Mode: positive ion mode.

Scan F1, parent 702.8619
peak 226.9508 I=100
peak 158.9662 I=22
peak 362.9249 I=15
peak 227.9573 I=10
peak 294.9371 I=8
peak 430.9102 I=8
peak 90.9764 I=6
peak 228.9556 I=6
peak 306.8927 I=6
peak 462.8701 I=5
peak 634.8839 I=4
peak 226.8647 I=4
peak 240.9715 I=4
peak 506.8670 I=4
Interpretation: Likely salt cluster ion: C7H14O21P2Na9+. Estimated probability 0.82. Retention 13.2 min.

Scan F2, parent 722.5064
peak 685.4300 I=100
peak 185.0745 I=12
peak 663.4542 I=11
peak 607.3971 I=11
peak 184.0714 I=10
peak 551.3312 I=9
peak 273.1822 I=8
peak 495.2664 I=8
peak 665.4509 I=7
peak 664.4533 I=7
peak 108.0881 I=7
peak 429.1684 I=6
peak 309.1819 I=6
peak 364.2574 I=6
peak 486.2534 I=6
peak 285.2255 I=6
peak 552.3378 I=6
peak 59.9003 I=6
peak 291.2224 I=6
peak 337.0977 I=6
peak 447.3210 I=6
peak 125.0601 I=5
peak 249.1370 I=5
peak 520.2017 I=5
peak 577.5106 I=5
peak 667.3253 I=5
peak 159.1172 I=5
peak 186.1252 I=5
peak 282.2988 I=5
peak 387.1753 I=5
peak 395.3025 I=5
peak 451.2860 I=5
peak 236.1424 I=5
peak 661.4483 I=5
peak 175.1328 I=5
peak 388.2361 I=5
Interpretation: Fragments with one fitting formula: 159.1172 C12H15+, 125.0601 C7H9O2+. Retention 9.7 min.

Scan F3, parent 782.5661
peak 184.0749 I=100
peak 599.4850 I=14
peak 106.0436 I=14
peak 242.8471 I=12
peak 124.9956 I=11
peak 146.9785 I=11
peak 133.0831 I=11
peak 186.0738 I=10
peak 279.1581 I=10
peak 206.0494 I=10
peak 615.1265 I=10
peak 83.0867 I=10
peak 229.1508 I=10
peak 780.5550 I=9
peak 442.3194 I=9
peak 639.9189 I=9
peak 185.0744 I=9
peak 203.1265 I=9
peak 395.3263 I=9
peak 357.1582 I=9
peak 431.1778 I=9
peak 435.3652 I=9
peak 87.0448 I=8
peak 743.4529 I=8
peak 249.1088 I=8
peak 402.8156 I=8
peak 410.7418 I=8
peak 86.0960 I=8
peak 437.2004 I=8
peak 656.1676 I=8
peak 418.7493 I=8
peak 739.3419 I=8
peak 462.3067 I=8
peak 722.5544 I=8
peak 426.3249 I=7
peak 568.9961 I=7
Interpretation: C44H81NO8P+; most likely C44H80NO8P as [M+H]+. No structure assigned. Estimated probability 0.90. Retention 9.4 min.
Peaks:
- m/z 86.0960 C5H12N+
- m/z 87.0448 C4H7O2+
- m/z 184.0749 C12H10NO+
- m/z 279.1581 C16H23O4+
- m/z 599.4850 C42H63O2+

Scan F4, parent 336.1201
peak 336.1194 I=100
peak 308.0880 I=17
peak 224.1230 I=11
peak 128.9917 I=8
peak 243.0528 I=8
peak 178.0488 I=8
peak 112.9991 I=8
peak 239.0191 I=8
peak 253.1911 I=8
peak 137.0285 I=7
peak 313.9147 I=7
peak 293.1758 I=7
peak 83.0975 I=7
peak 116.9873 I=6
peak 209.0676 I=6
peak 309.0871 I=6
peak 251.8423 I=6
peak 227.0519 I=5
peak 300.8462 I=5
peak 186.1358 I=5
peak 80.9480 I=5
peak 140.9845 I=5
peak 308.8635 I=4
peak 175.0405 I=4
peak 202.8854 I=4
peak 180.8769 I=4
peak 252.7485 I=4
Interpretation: Composition C18H19NNaO4+; not identified further. A better scan would help confirm this. Retention 6.0 min.

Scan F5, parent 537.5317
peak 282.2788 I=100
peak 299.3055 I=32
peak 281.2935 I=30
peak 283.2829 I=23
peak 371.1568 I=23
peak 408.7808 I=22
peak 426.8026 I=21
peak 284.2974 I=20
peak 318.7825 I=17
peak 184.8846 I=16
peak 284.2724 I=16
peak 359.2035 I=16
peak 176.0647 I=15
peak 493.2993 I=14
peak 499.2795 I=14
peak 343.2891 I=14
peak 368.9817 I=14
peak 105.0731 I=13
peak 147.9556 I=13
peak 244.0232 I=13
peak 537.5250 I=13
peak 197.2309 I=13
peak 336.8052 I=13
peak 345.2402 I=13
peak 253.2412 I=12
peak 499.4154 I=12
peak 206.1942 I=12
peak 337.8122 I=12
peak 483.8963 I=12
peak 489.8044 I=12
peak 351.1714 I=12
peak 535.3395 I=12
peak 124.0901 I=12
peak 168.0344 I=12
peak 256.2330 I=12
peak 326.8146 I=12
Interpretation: Best ion formula, uncertain: C34H69N2O2+. A better scan would help confirm this. Some main peaks are unassigned, so the spectrum may be mixed. Retention 10.7 min.

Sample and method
MS platform: maXis
Method: C18 reverse phase, ESI positive, maXis impact HD
Run type: pooled QC
Dataset: GF vs. SPF Mouse Duodenum
Repository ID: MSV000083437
